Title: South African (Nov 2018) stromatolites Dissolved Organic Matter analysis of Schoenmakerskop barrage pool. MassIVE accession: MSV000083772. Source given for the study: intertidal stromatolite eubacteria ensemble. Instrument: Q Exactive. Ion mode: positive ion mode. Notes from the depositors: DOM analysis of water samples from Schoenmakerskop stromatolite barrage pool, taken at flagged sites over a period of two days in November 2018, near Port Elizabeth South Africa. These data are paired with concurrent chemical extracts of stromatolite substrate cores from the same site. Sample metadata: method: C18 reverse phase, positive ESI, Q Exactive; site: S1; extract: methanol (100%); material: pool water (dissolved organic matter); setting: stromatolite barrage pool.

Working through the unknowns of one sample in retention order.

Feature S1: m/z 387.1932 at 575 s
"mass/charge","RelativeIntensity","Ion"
"81.0699","5","C6H9+"
"83.0493","16","C5H7O+"
"93.0698","6","C7H9+"
"95.0856","7","C7H11+"
"101.0599","7","C5H9O2+"
"105.0697","6","C8H9+"
"107.0856","9","C8H11+"
"109.1014","7","C8H13+"
"119.0856","7","C9H11+"
"121.1011","5","C9H13+"
"123.0802","5","C8H11O+"
"133.1008","7","C10H13+"
"135.0805","5","C9H11O+"
"135.1167","4","C10H15+"
"145.1011","4","C11H13+"
"147.1167","7","C11H15+"
"159.1168","5","C12H15+"
"173.0961","4","C12H13O+"
"173.1324","5","C13H17+"
"175.0155","50","C8H8KO2+"
"227.0470","5","C12H12KO2+"
"231.0790","8","C12H16KO2+"
"275.0677","14","C13H16KO4+"
"323.2005","6",""
"327.1960","5",""
"331.1304","100","C17H24KO4+ (loss of C4H8)"
"341.2109","6",""
"351.1951","5",""
"369.1680","5",""
"369.2057","13",""
"369.2437","4",""
Likely formula C21H32O4 ([M+K]+, ion C21H32KO4+). A better scan would help confirm this. (p = 0.73)

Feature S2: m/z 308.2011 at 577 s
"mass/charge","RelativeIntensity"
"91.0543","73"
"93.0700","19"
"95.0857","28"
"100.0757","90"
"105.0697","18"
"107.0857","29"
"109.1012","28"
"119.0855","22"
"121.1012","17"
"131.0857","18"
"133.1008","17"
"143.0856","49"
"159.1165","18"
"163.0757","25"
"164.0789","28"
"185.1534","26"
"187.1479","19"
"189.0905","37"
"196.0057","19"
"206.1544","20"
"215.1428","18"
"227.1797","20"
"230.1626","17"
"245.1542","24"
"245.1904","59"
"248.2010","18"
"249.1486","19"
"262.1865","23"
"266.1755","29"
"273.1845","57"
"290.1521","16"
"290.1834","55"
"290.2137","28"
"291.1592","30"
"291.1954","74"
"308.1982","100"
By mass alone: 159.1165 C12H15+, 143.0856 C11H11+, 133.1008 C10H13+, 131.0857 C10H11+, 121.1012 C9H13+, 119.0855 C9H11+, 109.1012 C8H13+, 107.0857 C8H11+, 105.0697 C8H9+, 100.0757 C5H10NO+, 95.0857 C7H11+, 93.0700 C7H9+, 91.0543 C7H7+.

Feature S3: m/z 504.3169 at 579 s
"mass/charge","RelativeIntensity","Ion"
"79.0543","19","C6H7+"
"81.0700","44","C6H9+"
"93.0699","38","C7H9+"
"95.0855","50","C7H11+"
"97.0648","17","C6H9O+"
"105.0699","19","C8H9+"
"107.0855","50","C8H11+"
"109.1011","38","C8H13+"
"119.0855","38","C9H11+"
"121.1013","54","C9H13+"
"123.0805","21","C8H11O+"
"123.1168","30","C9H15+"
"131.0855","32","C10H11+"
"133.1010","44","C10H13+"
"135.0804","23","C9H11O+"
"135.1167","70","C10H15+"
"137.0960","19","C9H13O+"
"145.1011","31","C11H13+"
"147.1166","35","C11H15+"
"149.0963","24","C10H13O+"
"149.1326","49","C11H17+"
"159.1169","36","C12H15+"
"161.1323","19","C12H17+"
"163.1119","23","C11H15O+"
"171.1167","17","C13H15+"
"173.1324","33","C13H17+"
"175.1121","21","C12H15O+"
"177.1267","17","C12H17O+"
"205.1226","17","C13H17O2+"
"215.1796","100","C16H23+"
"233.1900","95","C16H25O+"
"423.2563","28",""
"441.2706","29",""
"451.2426","37",""
"469.2606","100",""
"487.2741","48",""
Likely formula C25H42O9 ([M+NH4]+, ion C25H46NO9+). (p = 0.90)

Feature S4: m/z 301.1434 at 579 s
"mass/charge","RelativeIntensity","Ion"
"79.0545","15","C6H7+"
"81.0700","100","C6H9+"
"93.0699","13","C7H9+"
"95.0855","21","C7H11+"
"97.1012","54","C7H13+"
"105.0700","13","C8H9+"
"107.0855","16","C8H11+"
"109.1012","16","C8H13+"
"119.0855","19","C9H11+"
"121.1011","16","C9H13+"
"131.0856","12","C10H11+"
"133.1010","17","C10H13+"
"135.1168","12","C10H15+"
"145.1011","16","C11H13+"
"147.1169","14","C11H15+"
"157.1011","14","C12H13+"
"158.1176","50",""
"159.1169","20","C12H15+"
"161.1324","10","C12H17+"
"171.1169","15","C13H15+"
"173.1324","16","C13H17+"
"175.1479","11",""
"185.1324","15","C14H17+"
"199.1117","10","C14H15O+"
"199.1480","20","C15H19+"
"213.1633","10","C16H21+ (loss of C2O4)"
"221.1532","15",""
"240.1962","12",""
"241.1222","12","C16H17O2+ (loss of C2H4O2)"
"241.1590","10",""
"255.1746","18",""
"255.2108","43",""
"283.1333","10","C18H19O3+ (loss of H2O)"
"283.1693","22",""
"283.2055","25",""
"301.1442","17","C18H21O4+ (precursor)"
Ion formula probably C18H21O4+. (p = 0.78)

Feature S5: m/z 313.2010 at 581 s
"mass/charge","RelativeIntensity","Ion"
"81.0700","13","C6H9+"
"83.0856","9","C6H11+"
"85.0648","13","C5H9O+"
"93.0699","11","C7H9+"
"95.0491","14","C6H7O+"
"95.0855","30","C7H11+"
"97.0648","15","C6H9O+"
"101.0961","82","C6H13O+"
"105.0698","11","C8H9+"
"107.0855","17","C8H11+"
"109.1012","30","C8H13+"
"115.0753","9","C6H11O2+"
"119.0854","10","C9H11+"
"121.1012","23","C9H13+"
"123.0804","21","C8H11O+"
"123.1167","11","C9H15+"
"127.0752","10","C7H11O2+"
"133.1010","14","C10H13+"
"135.1167","9","C10H15+"
"137.0959","9","C9H13O+"
"139.1117","29","C9H15O+"
"141.0546","15","C7H9O3+"
"151.1116","13","C10H15O+"
"155.1065","12","C9H15O2+"
"161.0961","11","C11H13O+"
"165.0546","37","C9H9O3+"
"166.0580","41",""
"179.1066","21","C11H15O2+"
"183.1015","31","C10H15O3+"
"222.1208","10",""
"225.1117","47","C12H17O4+ (loss of C5H12O)"
"235.1693","18","C15H23O2+ (loss of C2H6O3)"
"267.1958","100","C16H27O3+ (loss of CH2O2)"
"268.2634","48",""
"295.1707","10",""
"313.2006","14","C17H29O5+ (precursor)"
Likely formula C17H28O5 ([M+H]+, ion C17H29O5+). (p = 0.78)

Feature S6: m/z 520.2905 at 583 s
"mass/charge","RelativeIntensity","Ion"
"81.0699","10","C6H9+"
"85.0650","11","C5H9O+"
"93.0700","11","C7H9+"
"95.0492","14","C6H7O+"
"95.0855","38","C7H11+"
"107.0855","11","C8H11+"
"109.0648","11","C7H9O+"
"109.1011","15","C8H13+"
"119.0856","16","C9H11+"
"120.0807","15",""
"121.1011","16","C9H13+"
"123.0803","13","C8H11O+"
"127.0753","18","C7H11O2+"
"133.1010","14","C10H13+"
"135.0805","12","C9H11O+"
"145.1007","11","C11H13+"
"147.1170","11","C11H15+"
"149.0960","12","C10H13O+"
"173.1326","12","C13H17+"
"175.1119","10","C12H15O+"
"177.1271","10","C12H17O+"
"184.0733","10","C9H12O4+•"
"189.1277","13","C13H17O+"
"209.1536","34","C13H21O2+"
"210.1565","14",""
"227.1173","10",""
"299.1484","12","C15H23O6+"
"311.2117","29",""
"312.2157","38",""
"327.1803","47","C17H27O6+"
"341.1985","14","C21H27NO3+•"
"439.2408","13",""
"467.2350","23",""
"485.2449","42",""
"503.2633","100","C28H39O8+ (loss of NH3)"
"520.2909","11","C28H42NO8+ (precursor)"
Likely formula C28H38O8 ([M+NH4]+, ion C28H42NO8+). (p = 0.83)

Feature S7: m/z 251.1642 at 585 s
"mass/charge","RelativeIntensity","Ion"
"139.0389","13","C7H7O3+"
"177.1276","3","C12H17O+ (loss of C3H6O2)"
"195.1014","71","C11H15O3+ (loss of C4H8)"
"209.1535","13","C13H21O2+ (loss of C2H2O)"
"210.1570","73",""
"233.1539","4","C15H21O2+ (loss of H2O)"
"251.1642","100","C15H23O3+ (precursor)"
Likely formula C15H22O3 ([M+H]+, ion C15H23O3+). (p = 0.93)

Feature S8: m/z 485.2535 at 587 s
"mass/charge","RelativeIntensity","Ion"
"91.0578","8",""
"107.0855","7","C8H11+"
"109.1011","6","C8H13+"
"119.0854","7","C9H11+"
"121.1011","10","C9H13+"
"133.1010","7","C10H13+"
"135.1168","7","C10H15+"
"145.1012","8","C11H13+"
"159.1169","14","C12H15+"
"161.0960","6","C11H13O+"
"161.1326","7","C12H17+"
"187.1117","7","C13H15O+"
"189.1274","7","C13H17O+"
"205.1223","9","C13H17O2+"
"207.1376","7","C13H19O2+"
"223.0634","7",""
"224.0643","7",""
"225.0428","8",""
"226.0426","6",""
"227.0223","10",""
"228.0225","8",""
"229.0014","9",""
"230.0015","8",""
"233.1166","6","C14H17O3+"
"299.0618","12",""
"300.0620","23","C16H12O6+•"
"345.9763","7",""
"358.0497","10",""
"359.0282","6",""
"360.0290","22",""
"397.2376","37","C25H33O4+ (loss of C3H4O3)"
"416.0368","9",""
"425.2292","6",""
"439.2454","7",""
"457.2582","100","C27H37O6+ (loss of CO)"
"485.2509","58","C28H37O7+ (precursor)"
Likely formula C28H36O7 ([M+H]+, ion C28H37O7+). A better scan would help confirm this. (p = 0.81)

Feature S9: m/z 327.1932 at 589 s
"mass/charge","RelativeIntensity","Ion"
"79.0545","12","C6H7+"
"81.0701","38","C6H9+"
"83.0855","13","C6H11+"
"91.0539","14","C7H7+"
"93.0699","22","C7H9+"
"95.0855","42","C7H11+"
"98.9842","16",""
"105.0700","23","C8H9+"
"107.0855","28","C8H11+"
"109.1012","35","C8H13+"
"119.0856","31","C9H11+"
"121.1013","30","C9H13+"
"131.0856","11","C10H11+"
"133.1011","26","C10H13+"
"135.0803","11","C9H11O+"
"135.1167","18","C10H15+"
"137.0958","17","C9H13O+"
"145.1011","22","C11H13+"
"147.0799","15","C10H11O+"
"147.1166","21","C11H15+"
"149.0961","14","C10H13O+"
"157.1011","11","C12H13+"
"159.1171","13","C12H15+"
"161.0959","12","C11H13O+"
"161.1321","12","C12H17+"
"173.0962","15","C12H13O+"
"197.1310","12",""
"217.1951","21",""
"225.1290","14",""
"227.1045","19",""
"267.1375","19","C18H19O2+ (loss of C3H8O)"
"281.1582","20",""
"281.1878","25",""
"309.1488","25",""
"309.1855","83","C21H25O2+ (loss of H2O)"
"327.1961","100","C21H27O3+ (precursor)"
Ion formula probably C21H27O3+. (p = 0.80)

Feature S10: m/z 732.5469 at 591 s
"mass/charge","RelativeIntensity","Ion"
"99.0804","6","C6H11O+"
"101.0962","4","C6H13O+"
"115.0754","15","C6H11O2+"
"117.0910","100","C6H13O2+"
"175.1329","42","C9H19O3+"
"233.1746","15","C12H25O4+"
"280.2999","11","C19H38N+"
Tentatively PPG (12), CC(O)COC(C)COC(C)COC(C)COC(C)COC(C)COC(C)COC(C)COC(C)COC(C)COC(C)COC(C)CO (C36H74O13, [M+NH4]+). Likely class: Organooxygen compounds. (p = 0.67).
Chance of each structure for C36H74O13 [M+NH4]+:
PPG (12), CC(O)COC(C)COC(C)COC(C)COC(C)COC(C)COC(C)COC(C)COC(C)COC(C)COC(C)COC(C)CO 67%
OCCCOCCCOCCCOCCCOCCCOCCCOCCCOCCCOCCCOCCCOCCCOCCCO 5%
something else 28%

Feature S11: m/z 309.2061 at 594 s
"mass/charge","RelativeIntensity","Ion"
"81.0699","11","C6H9+"
"83.0856","10","C6H11+"
"95.0855","16","C7H11+"
"107.0854","9","C8H11+"
"109.1012","11","C8H13+"
"111.0804","13","C7H11O+"
"115.0389","33","C5H7O3+"
"119.0855","17","C9H11+"
"121.1011","23","C9H13+"
"123.0804","34","C8H11O+"
"123.1167","10","C9H15+"
"133.1011","18","C10H13+"
"137.0598","12","C8H9O2+"
"137.0961","13","C9H13O+"
"147.0804","19","C10H11O+"
"147.1168","10","C11H15+"
"159.1169","13","C12H15+"
"163.1118","13","C11H15O+"
"165.0548","17","C9H9O3+"
"175.1117","14","C12H15O+"
"179.1064","20","C11H15O2+"
"185.1321","10",""
"193.1221","31","C12H17O2+"
"205.0858","14",""
"207.1013","38","C12H15O3+"
"221.1164","19","C13H17O3+ (loss of C5H12O)"
"245.1535","15","C16H21O2+ (loss of C2H8O2)"
"249.1856","10","C16H25O2+ (loss of C2H4O2)"
"251.1643","19","C15H23O3+ (loss of C3H6O)"
"253.1432","18","C14H21O4+ (loss of C4H8)"
"255.1381","10",""
"273.1486","62",""
"281.2112","21","C17H29O3+ (loss of CO)"
"291.1602","100",""
"291.1946","13","C18H27O3+ (loss of H2O)"
"309.2057","12","C18H29O4+ (precursor)"
Ion formula probably C18H29O4+. (p = 0.83)

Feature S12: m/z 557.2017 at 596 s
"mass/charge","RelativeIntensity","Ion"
"81.0700","14","C6H9+"
"87.0442","18","C4H7O2+"
"93.0699","10","C7H9+"
"95.0128","100","C5H3O2+"
"95.0491","12","C6H7O+"
"95.0855","14","C7H11+"
"105.0698","13","C8H9+"
"107.0856","16","C8H11+"
"109.0647","15","C7H9O+"
"109.1011","13","C8H13+"
"119.0853","17","C9H11+"
"121.1013","15","C9H13+"
"123.0804","14","C8H11O+"
"133.1009","12","C10H13+"
"135.0801","17","C9H11O+"
"135.1167","10","C10H15+"
"143.0855","13","C11H11+"
"145.1013","14","C11H13+"
"147.1163","11","C11H15+"
"159.1167","12","C12H15+"
"161.0961","18","C11H13O+"
"171.1169","16","C13H15+"
"171.1370","19","C10H19O2+"
"172.1412","14",""
"173.0958","14","C12H13O+"
"175.1112","11","C12H15O+"
"185.1323","26","C14H17+"
"187.1114","13","C13H15O+"
"187.1479","9","C14H19+"
"189.0912","18","C12H13O2+"
"189.1277","10","C13H17O+"
"203.1432","22","C14H19O+"
"213.1274","27","C15H17O+"
"215.1066","9","C14H15O2+"
"231.1380","48","C15H19O2+"
"249.1487","13","C15H21O3+"
Ion formula probably C29H33O11+. (p = 0.79)

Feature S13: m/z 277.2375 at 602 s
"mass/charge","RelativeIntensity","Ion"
"85.1013","21","C6H13+"
"89.0598","100",""
"107.0703","6","C4H11O3+"
"133.0859","18",""
"137.0596","7",""
"147.0440","17",""
"151.0965","31","C6H15O4+"
"165.0546","21",""
"203.1064","5",""
"221.1173","10",""
Tentatively 2-[2-(2-nonoxyethoxy)ethoxy]ethanol, CCCCCCCCCOCCOCCOCCO (C15H32O4, [M+H]+). Likely class: Organooxygen compounds. (p = 0.62).
Chance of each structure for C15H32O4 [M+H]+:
2-[2-(2-nonoxyethoxy)ethoxy]ethanol, CCCCCCCCCOCCOCCOCCO 62%
something else 38%

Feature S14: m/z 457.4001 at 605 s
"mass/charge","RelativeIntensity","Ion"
"81.0701","4","C6H9+"
"83.0857","3","C6H11+"
"88.0757","3","C4H10NO+"
"93.0701","4","C7H9+"
"95.0855","6","C7H11+"
"105.0700","3","C8H9+"
"107.0855","6","C8H11+"
"109.1011","6","C8H13+"
"112.0759","4","C6H10NO+"
"116.0706","35","C5H10NO2+"
"119.0851","4","C9H11+"
"121.1013","5","C9H13+"
"123.0806","3","C8H11O+"
"123.1169","3","C9H15+"
"131.0853","3","C10H11+"
"133.1011","5","C10H13+"
"135.0805","3","C9H11O+"
"135.1168","4","C10H15+"
"137.0963","2","C9H13O+"
"145.1014","4","C11H13+"
"147.1170","3","C11H15+"
"149.0959","3","C10H13O+"
"157.1017","3","C12H13+"
"158.0813","14","C7H12NO3+"
"159.1168","3","C12H15+"
"161.0961","3","C11H13O+"
"161.1326","3","C12H17+"
"173.1328","3","C13H17+"
"175.1122","2","C12H15O+"
"177.1636","3","C13H21+"
"191.1064","2","C12H15O2+"
"380.3158","10","C23H42NO3+ (loss of C3H11NO)"
"398.3267","18","C23H44NO4+ (loss of C3H9N)"
"439.2378","5",""
"439.2896","2",""
"457.3997","100","C26H53N2O4+ (precursor)"
Ion formula probably C26H53N2O4+. A better scan would help confirm this. (p = 0.81)

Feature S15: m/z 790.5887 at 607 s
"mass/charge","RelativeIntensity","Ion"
"99.0804","8","C6H11O+"
"101.0961","6","C6H13O+"
"115.0754","24","C6H11O2+"
"117.0910","100","C6H13O2+"
"157.1222","5","C9H17O2+"
"175.1329","44","C9H19O3+"
"233.1748","16","C12H25O4+"
[M+NH4]+ of C39H80O14, probably CC(O)COC(C)COC(C)COC(C)COC(C)COC(C)COC(C)COC(C)COC(C)COC(C)COC(C)COC(C)COC(C)CO. Likely class: Organooxygen compounds. (p = 0.76).
Chance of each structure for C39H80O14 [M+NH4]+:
CC(O)COC(C)COC(C)COC(C)COC(C)COC(C)COC(C)COC(C)COC(C)COC(C)COC(C)COC(C)COC(C)CO 76%
something else 24%

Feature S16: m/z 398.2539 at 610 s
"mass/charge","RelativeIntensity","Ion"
"81.0701","9","C6H9+"
"85.0286","7","C4H5O2+"
"85.1013","72","C6H13+"
"93.0699","7","C7H9+"
"95.0855","13","C7H11+"
"105.0698","12","C8H9+"
"107.0855","13","C8H11+"
"109.0648","7","C7H9O+"
"109.1009","11","C8H13+"
"119.0857","10","C9H11+"
"121.0648","6","C8H9O+"
"121.1011","10","C9H13+"
"123.0805","12","C8H11O+"
"123.1169","6","C9H15+"
"125.0961","7","C8H13O+"
"127.1481","9","C9H19+"
"131.0857","8","C10H11+"
"133.0646","16","C9H9O+"
"133.1010","11","C10H13+"
"135.1170","7","C10H15+"
"145.1009","9","C11H13+"
"159.1166","7","C12H15+"
"179.0701","47","C10H11O3+"
"189.1272","7","C13H17O+"
"261.1856","11","C17H25O2+"
"305.2112","100","C19H29O3+ (loss of C2H7NO3)"
"338.2125","7",""
"349.2013","14","C20H29O5+ (loss of CH7NO)"
"357.1475","7",""
"357.2059","8",""
"357.2401","9",""
"359.0283","6",""
"363.2143","9",""
"380.2274","7",""
"380.3145","24",""
"381.2060","8",""
Ion formula probably C21H36NO6+. (p = 0.65)
